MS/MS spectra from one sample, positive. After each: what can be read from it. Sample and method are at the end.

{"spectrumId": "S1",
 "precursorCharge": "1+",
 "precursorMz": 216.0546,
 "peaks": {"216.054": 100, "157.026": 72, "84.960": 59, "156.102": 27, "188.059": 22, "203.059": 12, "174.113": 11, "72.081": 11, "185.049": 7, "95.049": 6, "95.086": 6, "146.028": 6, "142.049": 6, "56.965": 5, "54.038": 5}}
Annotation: Neutral losses: CO to 188.059. Small ions: 95.049 C6H7O+, 72.081 C4H10N+. It comes off at 1.0 min.

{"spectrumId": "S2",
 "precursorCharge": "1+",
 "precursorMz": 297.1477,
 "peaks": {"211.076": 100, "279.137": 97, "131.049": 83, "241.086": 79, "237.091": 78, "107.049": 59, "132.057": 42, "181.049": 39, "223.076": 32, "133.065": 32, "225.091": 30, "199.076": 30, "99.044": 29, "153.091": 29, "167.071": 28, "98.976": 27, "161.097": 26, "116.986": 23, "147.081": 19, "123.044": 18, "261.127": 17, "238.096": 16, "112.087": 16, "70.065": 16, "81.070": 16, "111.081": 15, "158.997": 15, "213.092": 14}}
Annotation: Neutral losses: H2O to 279.137, 2 H2O to 261.127, C4H8 to 241.086. Small ions: 111.081 C7H11O+, 107.049 C7H7O+, 99.044 C5H7O2+, 81.070 C6H9+, 70.065 C4H8N+. Often a marker: 70.065 (proline immonium); isomers are possible. Formula candidates: C14H22ClN4O+ 0.12. It comes off at 2.8 min.

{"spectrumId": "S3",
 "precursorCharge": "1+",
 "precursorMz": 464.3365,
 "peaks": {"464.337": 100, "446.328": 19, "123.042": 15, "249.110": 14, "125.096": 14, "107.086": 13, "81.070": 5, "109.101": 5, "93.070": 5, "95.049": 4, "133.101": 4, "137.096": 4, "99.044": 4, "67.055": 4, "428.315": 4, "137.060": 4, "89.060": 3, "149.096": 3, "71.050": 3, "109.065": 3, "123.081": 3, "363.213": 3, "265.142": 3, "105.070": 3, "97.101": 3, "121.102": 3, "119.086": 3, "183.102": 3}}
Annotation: Tentative composition C27H46NO5+. Estimated probability 0.83. It comes off at 4.6 min.
Peaks: 67.055 C5H7+; 71.050 C4H7O+; 81.070 C6H9+; 93.070 C7H9+; 95.049 C6H7O+; 97.101 C7H13+; 99.044 C5H7O2+; 105.070 C8H9+; 107.086 C8H11+; 109.065 C7H9O+; 109.101 C8H13+; 119.086 C9H11+; 123.081 C8H11O+; 125.096 C8H13O+; 133.101 C10H13+; 137.060 C8H9O2+; 137.096 C9H13O+; 149.096 C10H13O+; 183.102 C10H15O3+; 428.315 C27H42NO3+ loss of 2 H2O; 446.328 C27H44NO4+ loss of H2O; 464.337 C27H46NO5+ precursor

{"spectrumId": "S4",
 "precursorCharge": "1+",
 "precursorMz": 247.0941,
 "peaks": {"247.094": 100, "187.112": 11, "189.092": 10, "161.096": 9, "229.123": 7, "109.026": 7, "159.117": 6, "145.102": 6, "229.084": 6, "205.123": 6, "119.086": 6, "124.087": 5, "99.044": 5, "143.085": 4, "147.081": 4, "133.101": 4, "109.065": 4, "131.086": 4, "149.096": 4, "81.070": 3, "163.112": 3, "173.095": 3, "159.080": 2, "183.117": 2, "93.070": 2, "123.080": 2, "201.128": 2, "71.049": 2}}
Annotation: Likely formula C12H16O4 ([M+Na]+, ion C12H16NaO4+). This ion alone may not settle the call. Estimated probability 0.76. It comes off at 2.9 min.
Peaks: 71.049 C4H7O+; 81.070 C6H9+; 93.070 C7H9+; 99.044 C5H7O2+; 109.026 C4H6NaO2+; 109.065 C7H9O+; 119.086 C9H11+; 123.080 C8H11O+; 131.086 C10H11+; 133.101 C10H13+; 143.085 C11H11+; 145.102 C11H13+; 147.081 C10H11O+; 149.096 C10H13O+ loss of C2H3NaO3; 159.080 C11H11O+ loss of CH5NaO3; 161.096 C11H13O+ loss of CH3NaO3; 163.112 C11H15O+ loss of CHNaO3; 189.092 C12H13O2+ loss of H3NaO2; 229.084 C12H14NaO3+ loss of H2O; 247.094 C12H16NaO4+ precursor

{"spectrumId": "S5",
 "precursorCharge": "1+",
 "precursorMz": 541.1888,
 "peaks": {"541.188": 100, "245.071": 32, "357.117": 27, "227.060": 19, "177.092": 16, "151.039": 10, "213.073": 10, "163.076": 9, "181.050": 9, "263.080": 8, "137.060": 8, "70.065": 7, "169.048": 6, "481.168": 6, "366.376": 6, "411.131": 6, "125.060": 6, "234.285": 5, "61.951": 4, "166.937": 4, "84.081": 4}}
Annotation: Neutral losses: C2H4O2 to 481.168. Small ions: 137.060 C8H9O2+, 125.060 C7H9O2+, 84.081 C5H10N+, 70.065 C4H8N+. Often a marker: 70.065 (proline immonium); isomers are possible. It comes off at 3.2 min.

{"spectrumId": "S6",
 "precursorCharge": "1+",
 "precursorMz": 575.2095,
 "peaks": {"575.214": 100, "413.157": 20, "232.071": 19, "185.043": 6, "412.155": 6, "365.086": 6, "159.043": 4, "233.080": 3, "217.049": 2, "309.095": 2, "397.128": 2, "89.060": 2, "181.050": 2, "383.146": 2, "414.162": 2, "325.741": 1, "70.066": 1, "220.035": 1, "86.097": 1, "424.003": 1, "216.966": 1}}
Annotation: Neutral losses: C6H10O5 to 413.157. Small ions: 89.060 C4H9O2+, 86.097 C5H12N+, 70.066 C4H8N+. It comes off at 3.0 min.

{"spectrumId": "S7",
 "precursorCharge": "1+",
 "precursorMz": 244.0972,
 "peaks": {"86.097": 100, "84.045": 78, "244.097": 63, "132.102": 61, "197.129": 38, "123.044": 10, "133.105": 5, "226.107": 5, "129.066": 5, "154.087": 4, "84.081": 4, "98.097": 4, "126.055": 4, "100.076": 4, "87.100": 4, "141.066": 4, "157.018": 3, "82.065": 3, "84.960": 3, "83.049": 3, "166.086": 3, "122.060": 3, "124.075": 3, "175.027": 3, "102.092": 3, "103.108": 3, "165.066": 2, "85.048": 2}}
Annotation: Formula candidates: C14H14NO3+ 0.67. Top candidate: [M+H]+ of C14H13NO3. Assuming C14H14NO3+: assigned ions: 126.055 C6H8NO2+, 123.044 C7H7O2+, 84.045 C4H6NO+. It comes off at 0.7 min.

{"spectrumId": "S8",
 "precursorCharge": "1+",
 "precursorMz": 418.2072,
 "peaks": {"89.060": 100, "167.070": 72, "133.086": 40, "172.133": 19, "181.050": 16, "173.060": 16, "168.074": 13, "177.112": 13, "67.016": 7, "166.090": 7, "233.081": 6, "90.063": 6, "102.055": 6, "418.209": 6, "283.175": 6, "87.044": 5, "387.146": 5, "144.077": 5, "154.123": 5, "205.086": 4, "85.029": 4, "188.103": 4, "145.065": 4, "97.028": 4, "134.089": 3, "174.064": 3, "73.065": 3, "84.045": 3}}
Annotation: Small ions: 172.133 C9H18NO2+, 133.086 C6H13O3+, 102.055 C4H8NO2+, 89.060 C4H9O2+, 87.044 C4H7O2+. Often a marker: 133.086 (polyethylene glycol unit), 89.060 (polyethylene glycol unit); isomers are possible. It comes off at 3.3 min.

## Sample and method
Organism or sample type: Homo sapiens
Instrument: Q Exactive
Swab type: S3
Method: C18 RP-UHPLC Q Exactive positive
Material: feces
Extract: 90% ethanol
Study: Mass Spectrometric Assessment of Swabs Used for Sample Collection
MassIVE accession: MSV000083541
